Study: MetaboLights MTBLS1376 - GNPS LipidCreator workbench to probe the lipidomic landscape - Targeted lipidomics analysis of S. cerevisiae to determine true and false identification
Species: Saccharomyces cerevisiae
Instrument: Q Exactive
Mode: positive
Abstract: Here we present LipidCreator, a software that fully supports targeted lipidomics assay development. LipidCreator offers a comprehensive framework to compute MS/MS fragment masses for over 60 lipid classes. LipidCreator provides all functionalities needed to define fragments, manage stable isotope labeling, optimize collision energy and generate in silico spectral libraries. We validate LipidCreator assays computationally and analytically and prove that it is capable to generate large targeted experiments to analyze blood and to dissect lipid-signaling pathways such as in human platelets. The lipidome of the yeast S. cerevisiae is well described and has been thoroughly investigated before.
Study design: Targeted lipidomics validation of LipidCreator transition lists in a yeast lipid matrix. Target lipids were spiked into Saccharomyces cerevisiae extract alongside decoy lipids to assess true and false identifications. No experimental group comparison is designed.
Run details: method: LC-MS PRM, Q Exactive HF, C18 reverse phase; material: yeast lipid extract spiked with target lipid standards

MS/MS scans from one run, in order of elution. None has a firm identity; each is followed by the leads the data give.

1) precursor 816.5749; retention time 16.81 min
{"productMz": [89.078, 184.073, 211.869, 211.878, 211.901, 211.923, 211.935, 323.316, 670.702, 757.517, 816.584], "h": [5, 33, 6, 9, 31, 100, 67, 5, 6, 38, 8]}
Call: Tentative composition C44H83NO10P+. The call may need more than this one scan. Some main peaks are unassigned, so the spectrum may be mixed.

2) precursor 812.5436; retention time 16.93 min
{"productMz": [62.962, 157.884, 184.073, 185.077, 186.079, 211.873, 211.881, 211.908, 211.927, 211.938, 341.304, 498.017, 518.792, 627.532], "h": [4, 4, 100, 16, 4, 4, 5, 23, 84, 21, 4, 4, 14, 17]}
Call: Ion C44H79NO10P+, likely [M+H]+ of C44H78NO10P; structure open. Some main peaks are unassigned, so the spectrum may be mixed.

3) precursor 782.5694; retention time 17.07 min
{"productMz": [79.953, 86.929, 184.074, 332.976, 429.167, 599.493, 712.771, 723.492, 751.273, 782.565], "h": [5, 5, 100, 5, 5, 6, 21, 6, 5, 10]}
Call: Ion C44H81NO8P+, likely [M+H]+ of C44H80NO8P; structure open.
Annotated peaks: m/z 184.074 C5H15NO4P+; m/z 429.167 C20H30O8P+; m/z 782.565 C44H81NO8P+ precursor

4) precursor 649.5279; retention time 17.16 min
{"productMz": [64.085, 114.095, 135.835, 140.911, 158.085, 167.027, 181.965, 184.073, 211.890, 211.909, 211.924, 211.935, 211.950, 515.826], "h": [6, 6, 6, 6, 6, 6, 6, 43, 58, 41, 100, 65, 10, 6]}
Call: Tentative composition C35H74N2O6P+. Some main peaks are unassigned, so the spectrum may be mixed.

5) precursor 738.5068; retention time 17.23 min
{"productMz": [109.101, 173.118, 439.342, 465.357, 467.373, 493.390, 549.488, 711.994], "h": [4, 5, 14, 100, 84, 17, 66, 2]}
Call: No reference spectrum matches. Ranked ion formulas (unconfirmed): C41H73NO8P+ 0.88. The first would be C41H72NO8P as [M+H]+. If C41H73NO8P+: assigned ions: 549.488 C35H65O4+, 493.390 C30H53O5+, 467.373 C28H51O5+, 465.357 C28H49O5+, 439.342 C26H47O5+, 173.118 C9H17O3+.

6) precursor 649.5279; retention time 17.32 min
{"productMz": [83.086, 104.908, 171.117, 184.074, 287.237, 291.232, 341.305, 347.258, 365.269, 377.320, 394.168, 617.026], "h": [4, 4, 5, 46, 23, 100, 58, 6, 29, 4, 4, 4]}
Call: A weak lead: SM 30:0;O2, C35H73N2O6P, [M+H]+. This scan alone may not settle the call.
Annotated peaks: m/z 171.117 C13H15+; m/z 184.074 C5H15NO4P+; m/z 287.237 C20H31O+; m/z 291.232 C19H31O2+; m/z 341.305 C21H41O3+; m/z 347.258 C22H35O3+

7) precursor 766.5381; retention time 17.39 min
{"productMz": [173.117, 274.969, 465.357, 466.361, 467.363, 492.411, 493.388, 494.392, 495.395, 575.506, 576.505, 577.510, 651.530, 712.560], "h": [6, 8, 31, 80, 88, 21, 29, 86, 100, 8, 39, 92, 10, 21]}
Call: Tentative composition C43H77NO8P+.

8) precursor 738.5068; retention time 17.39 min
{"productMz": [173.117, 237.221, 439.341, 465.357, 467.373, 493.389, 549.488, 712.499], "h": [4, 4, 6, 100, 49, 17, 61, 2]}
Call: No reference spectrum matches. Ranked ion formulas (unconfirmed): C41H73NO8P+ 0.87. The first would be C41H72NO8P as [M+H]+. If C41H73NO8P+: peaks explained: 549.488 C35H65O4+, 493.389 C30H53O5+, 467.373 C28H51O5+, 465.357 C28H49O5+, 237.221 C16H29O+, 173.117 C9H17O3+.

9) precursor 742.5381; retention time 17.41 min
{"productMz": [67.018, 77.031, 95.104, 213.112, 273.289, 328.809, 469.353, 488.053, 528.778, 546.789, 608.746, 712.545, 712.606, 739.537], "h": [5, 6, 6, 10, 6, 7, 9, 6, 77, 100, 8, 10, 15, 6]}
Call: Tentative composition C41H77NO8P+. This scan alone may not settle the call. Some main peaks are unassigned, so the spectrum may be mixed.

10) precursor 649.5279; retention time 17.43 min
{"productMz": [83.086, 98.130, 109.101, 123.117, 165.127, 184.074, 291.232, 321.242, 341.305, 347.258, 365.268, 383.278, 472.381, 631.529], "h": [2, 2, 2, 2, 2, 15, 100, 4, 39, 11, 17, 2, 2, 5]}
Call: Likely the lipid SM 30:0;O2 (C35H73N2O6P, [M+H]+). This scan alone may not settle the call.
Annotated peaks: m/z 184.074 C5H15NO4P+; m/z 291.232 C19H31O2+; m/z 341.305 C21H41O3+; m/z 347.258 C22H35O3+

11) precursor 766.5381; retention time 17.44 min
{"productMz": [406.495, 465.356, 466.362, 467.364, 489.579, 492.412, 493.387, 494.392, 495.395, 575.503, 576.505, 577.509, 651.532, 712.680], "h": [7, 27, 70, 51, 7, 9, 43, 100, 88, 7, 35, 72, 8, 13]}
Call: Tentative composition C43H77NO8P+.

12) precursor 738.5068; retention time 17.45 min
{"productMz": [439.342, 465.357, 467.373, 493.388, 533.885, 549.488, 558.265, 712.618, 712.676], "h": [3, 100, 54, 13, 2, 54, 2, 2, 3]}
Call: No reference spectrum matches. Ranked ion formulas (unconfirmed): C41H73NO8P+ 0.79. The first would be C41H72NO8P as [M+H]+. If C41H73NO8P+: fragment formulas: 549.488 C35H65O4+, 493.388 C30H53O5+, 467.373 C28H51O5+, 465.357 C28H49O5+.

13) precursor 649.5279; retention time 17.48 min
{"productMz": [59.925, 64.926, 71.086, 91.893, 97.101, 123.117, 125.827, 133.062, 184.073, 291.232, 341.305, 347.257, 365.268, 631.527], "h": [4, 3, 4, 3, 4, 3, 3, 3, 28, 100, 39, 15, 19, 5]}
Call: Likely the lipid SM 30:0;O2 (C35H73N2O6P, [M+H]+). This scan alone may not settle the call.
Annotated peaks: m/z 71.086 C5H11+; m/z 184.073 C5H15NO4P+; m/z 291.232 C19H31O2+; m/z 341.305 C21H41O3+; m/z 347.257 C22H35O3+

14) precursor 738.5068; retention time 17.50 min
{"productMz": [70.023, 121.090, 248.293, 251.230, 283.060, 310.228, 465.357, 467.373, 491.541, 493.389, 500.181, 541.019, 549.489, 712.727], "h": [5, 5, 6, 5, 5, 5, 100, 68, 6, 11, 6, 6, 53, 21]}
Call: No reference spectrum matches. Ranked ion formulas (unconfirmed): C41H73NO8P+ 0.70. The first would be C41H72NO8P as [M+H]+. If C41H73NO8P+: fragment formulas: 549.489 C35H65O4+, 493.389 C30H53O5+, 467.373 C28H51O5+, 465.357 C28H49O5+, 283.060 C16H11O5+.

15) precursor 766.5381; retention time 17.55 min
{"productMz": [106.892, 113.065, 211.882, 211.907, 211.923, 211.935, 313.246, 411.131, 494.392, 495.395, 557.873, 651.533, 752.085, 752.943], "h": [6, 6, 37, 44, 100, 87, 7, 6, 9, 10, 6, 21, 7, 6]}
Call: Tentative composition C43H77NO8P+. Some main peaks are unassigned, so the spectrum may be mixed.

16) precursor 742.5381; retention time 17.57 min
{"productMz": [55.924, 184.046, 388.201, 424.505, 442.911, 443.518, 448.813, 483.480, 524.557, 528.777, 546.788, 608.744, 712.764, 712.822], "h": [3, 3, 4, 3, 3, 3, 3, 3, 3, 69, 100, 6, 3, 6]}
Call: Tentative composition C41H77NO8P+. This scan alone may not settle the call. Some main peaks are unassigned, so the spectrum may be mixed.

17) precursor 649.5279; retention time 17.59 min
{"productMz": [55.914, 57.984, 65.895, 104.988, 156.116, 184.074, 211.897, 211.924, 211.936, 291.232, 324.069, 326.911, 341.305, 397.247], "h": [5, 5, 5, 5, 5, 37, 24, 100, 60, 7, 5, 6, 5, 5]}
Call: Tentative composition C35H74N2O6P+. Some main peaks are unassigned, so the spectrum may be mixed.

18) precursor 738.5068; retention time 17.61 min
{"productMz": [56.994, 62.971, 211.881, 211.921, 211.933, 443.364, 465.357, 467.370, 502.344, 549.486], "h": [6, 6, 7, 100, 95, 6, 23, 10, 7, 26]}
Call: Tentative composition C41H73NO8P+. Some main peaks are unassigned, so the spectrum may be mixed.

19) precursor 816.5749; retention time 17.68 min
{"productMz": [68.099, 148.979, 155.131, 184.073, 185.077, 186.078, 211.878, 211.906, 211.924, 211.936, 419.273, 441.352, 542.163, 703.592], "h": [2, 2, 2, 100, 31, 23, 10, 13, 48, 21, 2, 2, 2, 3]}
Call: A weak lead: PC 36:3;O2, C44H82NO10P, [M+H]+.

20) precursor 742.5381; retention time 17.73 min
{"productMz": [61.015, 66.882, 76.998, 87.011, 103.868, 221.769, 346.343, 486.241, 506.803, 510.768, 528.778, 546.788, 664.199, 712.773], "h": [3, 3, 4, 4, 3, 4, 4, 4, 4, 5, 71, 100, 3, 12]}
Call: Tentative composition C41H77NO8P+. This scan alone may not settle the call. Some main peaks are unassigned, so the spectrum may be mixed.

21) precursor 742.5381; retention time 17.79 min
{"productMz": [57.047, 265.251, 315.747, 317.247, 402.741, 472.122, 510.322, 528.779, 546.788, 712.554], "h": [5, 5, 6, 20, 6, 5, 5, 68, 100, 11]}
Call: Tentative composition C41H77NO8P+. This scan alone may not settle the call. Some main peaks are unassigned, so the spectrum may be mixed.

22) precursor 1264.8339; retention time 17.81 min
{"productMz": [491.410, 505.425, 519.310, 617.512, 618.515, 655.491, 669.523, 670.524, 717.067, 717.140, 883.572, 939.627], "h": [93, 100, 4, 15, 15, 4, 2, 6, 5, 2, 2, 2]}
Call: A weak lead: CL 57:4, C66H120O17P2, [M+NH4]+.
Annotated peaks: m/z 491.410 C31H55O4+; m/z 505.425 C32H57O4+

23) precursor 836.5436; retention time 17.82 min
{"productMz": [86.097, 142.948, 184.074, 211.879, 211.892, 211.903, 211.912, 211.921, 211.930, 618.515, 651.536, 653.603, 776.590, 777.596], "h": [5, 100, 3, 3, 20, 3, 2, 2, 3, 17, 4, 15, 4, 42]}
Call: Tentative composition C46H79NO10P+. The call may need more than this one scan. Some main peaks are unassigned, so the spectrum may be mixed.

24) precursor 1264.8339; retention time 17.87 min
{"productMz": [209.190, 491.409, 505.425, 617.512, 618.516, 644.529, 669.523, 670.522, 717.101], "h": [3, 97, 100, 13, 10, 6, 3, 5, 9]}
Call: A weak lead: CL 57:4, C66H120O17P2, [M+NH4]+.
Annotated peaks: m/z 491.409 C31H55O4+; m/z 505.425 C32H57O4+

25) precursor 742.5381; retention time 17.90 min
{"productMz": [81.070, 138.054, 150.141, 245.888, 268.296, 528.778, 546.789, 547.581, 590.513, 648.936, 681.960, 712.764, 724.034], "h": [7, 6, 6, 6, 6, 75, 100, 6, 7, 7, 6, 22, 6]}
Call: Tentative composition C41H77NO8P+. This scan alone may not settle the call. Some main peaks are unassigned, so the spectrum may be mixed.

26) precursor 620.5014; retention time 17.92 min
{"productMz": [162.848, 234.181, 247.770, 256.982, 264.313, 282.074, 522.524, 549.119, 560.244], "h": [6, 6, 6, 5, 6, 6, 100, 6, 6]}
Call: Likely the lipid CerP 34:0;O2 (C34H70NO6P, [M+H]+).
Annotated peaks: m/z 522.524 C34H68NO2+ (H3PO4 lost)

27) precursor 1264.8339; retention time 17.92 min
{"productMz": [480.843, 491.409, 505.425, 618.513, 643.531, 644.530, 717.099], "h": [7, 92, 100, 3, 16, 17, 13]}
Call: A weak lead: CL 57:4, C66H120O17P2, [M+NH4]+.
Annotated peaks: m/z 491.409 C31H55O4+; m/z 505.425 C32H57O4+

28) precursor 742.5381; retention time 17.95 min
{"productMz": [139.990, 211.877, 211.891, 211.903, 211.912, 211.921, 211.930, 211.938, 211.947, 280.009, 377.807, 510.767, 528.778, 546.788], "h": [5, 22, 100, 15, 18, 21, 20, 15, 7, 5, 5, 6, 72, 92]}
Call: Tentative composition C41H77NO8P+. This scan alone may not settle the call. Some main peaks are unassigned, so the spectrum may be mixed.

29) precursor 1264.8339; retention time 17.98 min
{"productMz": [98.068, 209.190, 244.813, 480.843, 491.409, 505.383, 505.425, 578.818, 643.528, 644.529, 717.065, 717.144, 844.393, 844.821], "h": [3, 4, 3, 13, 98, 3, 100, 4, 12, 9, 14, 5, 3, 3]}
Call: A weak lead: CL 57:4, C66H120O17P2, [M+NH4]+.
Annotated peaks: m/z 491.409 C31H55O4+; m/z 505.425 C32H57O4+
